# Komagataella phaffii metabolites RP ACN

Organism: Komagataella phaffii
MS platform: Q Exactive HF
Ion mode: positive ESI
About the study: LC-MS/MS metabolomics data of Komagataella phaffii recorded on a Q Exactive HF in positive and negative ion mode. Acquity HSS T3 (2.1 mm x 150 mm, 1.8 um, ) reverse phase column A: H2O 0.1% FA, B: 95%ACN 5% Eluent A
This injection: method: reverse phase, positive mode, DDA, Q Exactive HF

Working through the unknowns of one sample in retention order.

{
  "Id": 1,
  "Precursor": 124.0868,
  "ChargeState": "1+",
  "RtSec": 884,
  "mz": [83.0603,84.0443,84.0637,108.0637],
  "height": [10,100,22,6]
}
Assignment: Tentative composition C6H10N3+. A better scan would help confirm this. Much of the strong signal is not assigned to this ion.

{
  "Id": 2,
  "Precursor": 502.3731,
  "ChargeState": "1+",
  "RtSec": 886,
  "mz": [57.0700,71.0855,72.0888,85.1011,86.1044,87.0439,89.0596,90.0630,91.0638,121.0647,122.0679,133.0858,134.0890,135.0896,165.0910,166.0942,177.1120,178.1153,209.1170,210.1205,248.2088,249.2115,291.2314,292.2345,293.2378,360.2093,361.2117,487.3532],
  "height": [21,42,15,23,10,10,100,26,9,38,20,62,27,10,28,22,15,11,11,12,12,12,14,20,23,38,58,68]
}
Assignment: Tentatively CCCCCCCCCc1ccc(OCCOCCOCCOCCOCCOCCO)cc1 or a related isomer (C27H48O7, [M+NH4]+).

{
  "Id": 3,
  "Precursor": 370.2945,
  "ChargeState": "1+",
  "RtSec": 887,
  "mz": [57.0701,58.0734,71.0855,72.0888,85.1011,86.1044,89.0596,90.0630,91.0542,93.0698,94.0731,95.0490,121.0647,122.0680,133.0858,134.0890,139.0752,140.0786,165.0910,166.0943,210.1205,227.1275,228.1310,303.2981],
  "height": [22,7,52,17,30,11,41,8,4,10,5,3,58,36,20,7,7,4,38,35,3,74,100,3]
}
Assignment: Ion C21H40NO4+, likely [M+NH4]+ of C21H36O4; structure open.
Peaks: m/z 57.0701 C4H9+; m/z 71.0855 C5H11+; m/z 85.1011 C6H13+; m/z 93.0698 C7H9+; m/z 121.0647 C8H9O+; m/z 139.0752 C8H11O2+; m/z 165.0910 C10H13O2+; m/z 227.1275 C12H19O4+
